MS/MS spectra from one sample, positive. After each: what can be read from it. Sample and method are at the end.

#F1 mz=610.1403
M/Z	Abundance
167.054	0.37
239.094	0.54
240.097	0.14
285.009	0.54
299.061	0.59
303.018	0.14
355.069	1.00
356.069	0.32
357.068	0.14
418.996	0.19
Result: Reads as siloxane background ion. (p = 0.95). Eluted at 719 s.

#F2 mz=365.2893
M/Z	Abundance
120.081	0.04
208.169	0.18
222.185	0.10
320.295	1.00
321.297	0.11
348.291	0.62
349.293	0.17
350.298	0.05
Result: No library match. Candidate ion formulas, none certain: C20H37N4O2+ (63% of fragment height). Eluted at 727 s.

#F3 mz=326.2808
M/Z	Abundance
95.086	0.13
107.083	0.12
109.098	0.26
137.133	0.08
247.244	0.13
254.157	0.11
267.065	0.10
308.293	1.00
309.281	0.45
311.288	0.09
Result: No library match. No formula scored well. Fragments with one fitting formula: 137.133 C10H17+, 95.086 C7H11+. Eluted at 733 s.

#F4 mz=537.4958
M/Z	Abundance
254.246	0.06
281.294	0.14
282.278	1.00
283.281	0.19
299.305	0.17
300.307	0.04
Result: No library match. Candidate ion formulas, none certain: C33H65N2O3+ (72% of fragment height). Eluted at 734 s.

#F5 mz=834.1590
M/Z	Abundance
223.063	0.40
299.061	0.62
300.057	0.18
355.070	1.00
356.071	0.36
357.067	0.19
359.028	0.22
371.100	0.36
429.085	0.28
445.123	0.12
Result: Reads as siloxane background ion. (p = 0.95). Eluted at 765 s.

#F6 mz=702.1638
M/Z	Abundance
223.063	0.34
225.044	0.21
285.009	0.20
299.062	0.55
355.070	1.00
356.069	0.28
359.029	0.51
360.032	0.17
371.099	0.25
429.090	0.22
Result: Reads as siloxane background ion. (p = 0.95). Eluted at 773 s.

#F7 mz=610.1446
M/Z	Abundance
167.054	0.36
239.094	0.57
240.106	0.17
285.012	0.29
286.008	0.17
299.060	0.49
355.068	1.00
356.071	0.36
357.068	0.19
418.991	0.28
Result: Reads as siloxane background ion. (p = 0.95). Eluted at 792 s.

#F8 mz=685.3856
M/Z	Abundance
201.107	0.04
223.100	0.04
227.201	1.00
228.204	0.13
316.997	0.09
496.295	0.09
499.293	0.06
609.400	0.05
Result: Reads as siloxane background ion. This scan alone may not settle the call. (p = 0.73). Eluted at 797 s.

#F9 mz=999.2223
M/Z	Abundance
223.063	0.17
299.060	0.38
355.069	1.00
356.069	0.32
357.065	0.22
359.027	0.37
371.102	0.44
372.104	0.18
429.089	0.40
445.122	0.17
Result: Reads as siloxane background ion. (p = 0.95). Eluted at 800 s.

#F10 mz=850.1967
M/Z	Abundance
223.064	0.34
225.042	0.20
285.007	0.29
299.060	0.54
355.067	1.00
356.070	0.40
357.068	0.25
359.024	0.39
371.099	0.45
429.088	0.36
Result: Reads as siloxane background ion. (p = 0.95). Eluted at 810 s.

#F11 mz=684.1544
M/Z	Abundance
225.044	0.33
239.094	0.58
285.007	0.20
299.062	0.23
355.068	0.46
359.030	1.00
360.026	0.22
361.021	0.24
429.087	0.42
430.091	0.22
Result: Reads as siloxane background ion. (p = 0.95). Eluted at 816 s.

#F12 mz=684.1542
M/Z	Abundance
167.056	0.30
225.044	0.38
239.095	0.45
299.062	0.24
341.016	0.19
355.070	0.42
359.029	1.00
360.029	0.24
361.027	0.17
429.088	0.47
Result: Reads as siloxane background ion. (p = 0.95). Eluted at 817 s.

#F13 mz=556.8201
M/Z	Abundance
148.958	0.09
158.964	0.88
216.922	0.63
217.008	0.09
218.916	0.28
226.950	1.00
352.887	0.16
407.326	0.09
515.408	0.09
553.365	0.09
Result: Reads as inorganic or metal-containing ion. This scan alone may not settle the call. (p = 0.66). Eluted at 1221 s.

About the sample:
Organism listed for the study: Colostethus panamansis
MS platform: maXis
Run details: medium: R2A broth; extract: ethyl acetate; setting: dorsal skin
Title: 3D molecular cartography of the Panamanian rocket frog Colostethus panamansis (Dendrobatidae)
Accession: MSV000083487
